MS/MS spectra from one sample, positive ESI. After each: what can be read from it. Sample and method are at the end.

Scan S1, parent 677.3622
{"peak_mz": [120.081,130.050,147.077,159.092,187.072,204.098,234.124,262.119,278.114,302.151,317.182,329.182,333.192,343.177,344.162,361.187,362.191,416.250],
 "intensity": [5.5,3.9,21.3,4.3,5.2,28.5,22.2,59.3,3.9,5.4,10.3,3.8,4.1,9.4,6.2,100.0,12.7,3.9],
 "assignment": ["C8H10N+","","C5H11N2O3+","C10H11N2+","C7H11N2O4+","C7H14N3O4+","C12H16N3O2+","C13H16N3O3+","","C16H20N3O3+","","","","","","","",""]}
Interpretation: Likely formula C31H48N8O9 ([M+H]+, ion C31H49N8O9+). Confidence 0.81. Observed at 2.8 min.
Structure candidates for C31H48N8O9 [M+H]+, most likely first: CCC(C)C(NC(=O)C(N)CC(N)=O)C(=O)NC(C(=O)NC(Cc1ccccc1)C(=O)NC(CC(N)=O)C(=O)NC(C)C(=O)O)C(C)C (in silico), p=0.11 | something else, p=0.89

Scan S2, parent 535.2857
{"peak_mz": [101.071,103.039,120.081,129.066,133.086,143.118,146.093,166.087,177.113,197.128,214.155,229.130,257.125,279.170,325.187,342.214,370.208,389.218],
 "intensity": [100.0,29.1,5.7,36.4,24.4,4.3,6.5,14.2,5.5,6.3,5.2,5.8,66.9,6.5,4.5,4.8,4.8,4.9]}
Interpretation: Low-mass fragments fit 146.093 C5H12N3O2+, 133.086 C6H13O3+, 129.066 C5H9N2O2+, 120.081 C8H10N+, 103.039 C4H7O3+, 101.071 C4H9N2O+. Possible markers: 133.086 (polyethylene glycol unit). Observed at 2.8 min.

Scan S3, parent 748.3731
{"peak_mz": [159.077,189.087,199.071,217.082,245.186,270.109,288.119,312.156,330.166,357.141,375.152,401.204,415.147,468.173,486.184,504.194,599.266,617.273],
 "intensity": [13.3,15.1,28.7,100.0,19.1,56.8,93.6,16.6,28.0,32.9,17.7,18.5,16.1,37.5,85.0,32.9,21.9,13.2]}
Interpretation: Low-mass fragments fit 159.077 C6H11N2O3+. Observed at 2.8 min.

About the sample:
Source: Mitsuaria sp. BK045
MS platform: Q Exactive
Study design: Bacterial isolates from Populus trees were each grown in R2A medium, and their culture supernatants were profiled by LC-MS/MS. The study surveys the metabolite output of 153 isolates, with culture medium blanks as controls.
Sample: medium: R2A; method: C18 reverse phase, positive mode, Q Exactive; strain: Mitsuaria sp. BK045; material: culture supernatant; extract: methanol-water (1:1)
Dataset: Populus trees 153 microbial isolates
Tags: Populus tree, Plant-microbiome
